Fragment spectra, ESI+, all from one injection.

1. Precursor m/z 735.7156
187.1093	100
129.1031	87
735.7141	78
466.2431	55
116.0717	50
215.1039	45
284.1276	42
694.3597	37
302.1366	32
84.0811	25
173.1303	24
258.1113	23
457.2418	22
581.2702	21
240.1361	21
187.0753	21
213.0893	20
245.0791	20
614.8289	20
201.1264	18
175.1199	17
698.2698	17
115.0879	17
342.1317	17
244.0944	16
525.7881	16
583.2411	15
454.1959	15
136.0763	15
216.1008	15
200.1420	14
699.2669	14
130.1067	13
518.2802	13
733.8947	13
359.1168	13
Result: Fragments with one fitting formula: 116.0717 C5H10NO2+, 115.0879 C5H11N2O+, 84.0811 C5H10N+. No formula scored well. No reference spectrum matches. Eluted at 3.5 min.

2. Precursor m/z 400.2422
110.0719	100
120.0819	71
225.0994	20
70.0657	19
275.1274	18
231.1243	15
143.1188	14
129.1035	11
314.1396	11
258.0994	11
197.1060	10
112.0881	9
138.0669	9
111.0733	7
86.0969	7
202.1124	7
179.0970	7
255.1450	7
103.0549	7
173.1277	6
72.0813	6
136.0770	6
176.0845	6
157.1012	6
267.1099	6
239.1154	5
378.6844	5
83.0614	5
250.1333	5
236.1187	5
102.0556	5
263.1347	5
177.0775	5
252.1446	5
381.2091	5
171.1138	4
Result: Fragments with one fitting formula: 136.0770 C8H10NO+, 129.1035 C6H13N2O+, 120.0819 C8H10N+, 103.0549 C8H7+, 86.0969 C5H12N+, 83.0614 C4H7N2+, 72.0813 C4H10N+, 70.0657 C4H8N+. No formula scored well. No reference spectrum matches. Eluted at 3.4 min.

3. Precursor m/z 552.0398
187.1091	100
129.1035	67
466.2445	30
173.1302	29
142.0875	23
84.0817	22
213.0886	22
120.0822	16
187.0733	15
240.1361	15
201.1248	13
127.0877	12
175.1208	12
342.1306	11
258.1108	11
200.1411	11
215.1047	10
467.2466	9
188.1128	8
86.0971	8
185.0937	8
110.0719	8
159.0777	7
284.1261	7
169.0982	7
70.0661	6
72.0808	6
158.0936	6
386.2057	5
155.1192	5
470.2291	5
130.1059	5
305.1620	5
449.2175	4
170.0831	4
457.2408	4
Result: Fragments with one fitting formula: 155.1192 C8H15N2O+, 142.0875 C7H12NO2+, 129.1035 C6H13N2O+, 120.0822 C8H10N+, 86.0971 C5H12N+, 84.0817 C5H10N+, 72.0808 C4H10N+, 70.0661 C4H8N+. No formula scored well. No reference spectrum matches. Eluted at 3.5 min.

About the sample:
Source: Homo sapiens
MS platform: maXis
Method: Vials
Treatment: before tooth brushing
Time: time point 1
Material: saliva
Extract: methanol
Title: SEED - Saliva Metabolomics
MassIVE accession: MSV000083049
